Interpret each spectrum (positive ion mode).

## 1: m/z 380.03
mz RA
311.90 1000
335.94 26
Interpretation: Likely inorganic or metal-containing ion. A better scan would help confirm this. It comes off at 7.2 min. Collision energy 35.

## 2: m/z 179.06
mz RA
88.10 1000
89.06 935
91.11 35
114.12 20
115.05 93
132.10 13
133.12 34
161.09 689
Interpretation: Tentative composition C6H12NO3S+. What was isolated is the M+1 isotope of that ion. It comes off at 7.0 min. Collision energy 35.

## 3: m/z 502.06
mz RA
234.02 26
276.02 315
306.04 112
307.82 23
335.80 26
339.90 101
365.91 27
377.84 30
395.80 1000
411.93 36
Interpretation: Likely inorganic or metal-containing ion. It comes off at 6.7 min. Collision energy 35.

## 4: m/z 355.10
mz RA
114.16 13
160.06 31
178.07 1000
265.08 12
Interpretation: [2M+H]+ of C6H11NO3S; best candidate, uncertain: 2-amino-3-prop-2-enylsulfinylpropanoic acid, C=CC[S+]([O-])CC(N)C(=O)O. This ion alone may not settle the call. It comes off at 6.9 min. Collision energy 35.

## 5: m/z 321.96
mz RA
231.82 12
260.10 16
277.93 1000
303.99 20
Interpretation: Likely inorganic or metal-containing ion. It comes off at 7.1 min. Collision energy 35.

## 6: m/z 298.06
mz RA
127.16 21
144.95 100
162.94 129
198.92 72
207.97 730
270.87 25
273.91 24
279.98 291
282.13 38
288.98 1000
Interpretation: Likely inorganic or metal-containing ion. It comes off at 6.3 min. Collision energy 35.

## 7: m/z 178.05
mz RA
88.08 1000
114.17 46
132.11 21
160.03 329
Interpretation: Tentative composition C6H12NO3S+. It comes off at 7.6 min. Collision energy 35.

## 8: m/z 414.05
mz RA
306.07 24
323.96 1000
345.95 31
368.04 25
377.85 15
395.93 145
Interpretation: Likely inorganic or metal-containing ion. It comes off at 6.3 min. Collision energy 35.

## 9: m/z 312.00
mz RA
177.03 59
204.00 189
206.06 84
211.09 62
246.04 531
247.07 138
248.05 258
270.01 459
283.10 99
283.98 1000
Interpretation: Likely inorganic or metal-containing ion. A better scan would help confirm this. It comes off at 5.6 min. Collision energy 35.

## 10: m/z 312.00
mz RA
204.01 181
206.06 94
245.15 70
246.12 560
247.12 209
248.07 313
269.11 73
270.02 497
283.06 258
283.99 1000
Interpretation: Likely inorganic or metal-containing ion. A better scan would help confirm this. It comes off at 2.5 min. Collision energy 35.

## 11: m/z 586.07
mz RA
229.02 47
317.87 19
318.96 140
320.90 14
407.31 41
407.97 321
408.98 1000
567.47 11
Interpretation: Likely inorganic or metal-containing ion. It comes off at 10.2 min. Collision energy 35.

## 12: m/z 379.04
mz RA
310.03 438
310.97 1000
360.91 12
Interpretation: Likely inorganic or metal-containing ion. A better scan would help confirm this. It comes off at 10.5 min. Collision energy 35.

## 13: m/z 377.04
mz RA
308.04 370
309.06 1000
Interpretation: Likely inorganic or metal-containing ion. A better scan would help confirm this. It comes off at 10.0 min. Collision energy 35.

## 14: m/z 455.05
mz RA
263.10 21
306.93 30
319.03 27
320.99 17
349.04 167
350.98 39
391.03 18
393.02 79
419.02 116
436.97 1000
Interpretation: Likely inorganic or metal-containing ion. A better scan would help confirm this. It comes off at 8.0 min. Collision energy 35.

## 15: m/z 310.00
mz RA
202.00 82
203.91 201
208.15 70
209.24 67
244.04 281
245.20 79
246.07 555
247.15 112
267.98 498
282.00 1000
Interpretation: Likely inorganic or metal-containing ion. A better scan would help confirm this. It comes off at 5.0 min. Collision energy 35.

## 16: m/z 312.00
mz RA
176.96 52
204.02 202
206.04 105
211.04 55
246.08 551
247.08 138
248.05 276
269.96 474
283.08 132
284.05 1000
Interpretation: Likely inorganic or metal-containing ion. A better scan would help confirm this. It comes off at 1.8 min. Collision energy 35.

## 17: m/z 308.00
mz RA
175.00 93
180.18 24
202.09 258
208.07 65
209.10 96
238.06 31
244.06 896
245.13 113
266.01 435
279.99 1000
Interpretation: Likely inorganic or metal-containing ion. A better scan would help confirm this. It comes off at 5.1 min. Collision energy 35.

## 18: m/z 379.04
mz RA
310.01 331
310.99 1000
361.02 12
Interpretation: Likely inorganic or metal-containing ion. A better scan would help confirm this. It comes off at 9.1 min. Collision energy 35.

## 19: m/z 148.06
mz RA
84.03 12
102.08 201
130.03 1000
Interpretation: Tentative composition C5H10NO4+. A better scan would help confirm this. It comes off at 6.2 min. Collision energy 35.

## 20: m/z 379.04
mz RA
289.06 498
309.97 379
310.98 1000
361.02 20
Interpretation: Likely inorganic or metal-containing ion. It comes off at 10.1 min. Collision energy 35.

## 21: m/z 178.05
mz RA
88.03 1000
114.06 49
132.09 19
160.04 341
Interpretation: Tentative composition C6H12NO3S+. A better scan would help confirm this. It comes off at 8.3 min. Collision energy 35.

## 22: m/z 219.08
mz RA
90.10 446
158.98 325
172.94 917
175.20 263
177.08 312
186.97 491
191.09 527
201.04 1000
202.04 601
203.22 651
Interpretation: Tentative composition C8H15N2O3S+. This ion alone may not settle the call. It comes off at 7.1 min. Collision energy 35.

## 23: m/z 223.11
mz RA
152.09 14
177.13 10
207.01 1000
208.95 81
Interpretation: Tentative composition C11H15N2O3+. This ion alone may not settle the call. It comes off at 11.8 min. Collision energy 35.

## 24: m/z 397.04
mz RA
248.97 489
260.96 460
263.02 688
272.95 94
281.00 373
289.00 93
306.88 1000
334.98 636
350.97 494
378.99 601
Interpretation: Likely inorganic or metal-containing ion. It comes off at 7.8 min. Collision energy 35.

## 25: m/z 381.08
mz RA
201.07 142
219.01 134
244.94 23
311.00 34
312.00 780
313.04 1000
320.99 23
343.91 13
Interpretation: Likely inorganic or metal-containing ion. A better scan would help confirm this. It comes off at 6.7 min. Collision energy 35.

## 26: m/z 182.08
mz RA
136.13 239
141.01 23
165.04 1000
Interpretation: Composition C9H12NO3+; not identified further. A better scan would help confirm this. It comes off at 10.6 min. Collision energy 35.

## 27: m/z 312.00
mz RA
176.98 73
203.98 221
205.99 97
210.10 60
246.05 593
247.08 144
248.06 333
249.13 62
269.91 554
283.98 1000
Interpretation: Likely inorganic or metal-containing ion. A better scan would help confirm this. It comes off at 4.7 min. Collision energy 35.

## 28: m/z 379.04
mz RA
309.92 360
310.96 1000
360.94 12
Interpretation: Likely inorganic or metal-containing ion. A better scan would help confirm this. It comes off at 9.0 min. Collision energy 35.

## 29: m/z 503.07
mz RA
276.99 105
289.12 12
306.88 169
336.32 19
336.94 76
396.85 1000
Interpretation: Likely inorganic or metal-containing ion. It comes off at 6.7 min. Collision energy 35.

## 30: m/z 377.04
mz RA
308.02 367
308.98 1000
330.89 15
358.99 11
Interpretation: Likely inorganic or metal-containing ion. It comes off at 9.5 min. Collision energy 35.

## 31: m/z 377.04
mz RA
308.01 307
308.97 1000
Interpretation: Likely inorganic or metal-containing ion. A better scan would help confirm this. It comes off at 10.7 min. Collision energy 35.

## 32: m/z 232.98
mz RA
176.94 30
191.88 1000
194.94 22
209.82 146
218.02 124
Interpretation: Likely inorganic or metal-containing ion. A better scan would help confirm this. It comes off at 12.0 min. Collision energy 35.

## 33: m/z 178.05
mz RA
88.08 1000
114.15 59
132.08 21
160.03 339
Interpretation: Tentative composition C6H12NO3S+. A better scan would help confirm this. It comes off at 6.9 min. Collision energy 35.

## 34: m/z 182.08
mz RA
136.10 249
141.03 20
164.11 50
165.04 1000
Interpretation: Tentative composition C9H12NO3+. It comes off at 11.3 min. Collision energy 35.

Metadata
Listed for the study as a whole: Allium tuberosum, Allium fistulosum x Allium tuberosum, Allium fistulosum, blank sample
Instrument: LTQ-FT (Thermo Fisher Scientific)
Sample: cultivar: Nissatonegi; tissue: leaf; organism: Allium fistulosum
Study: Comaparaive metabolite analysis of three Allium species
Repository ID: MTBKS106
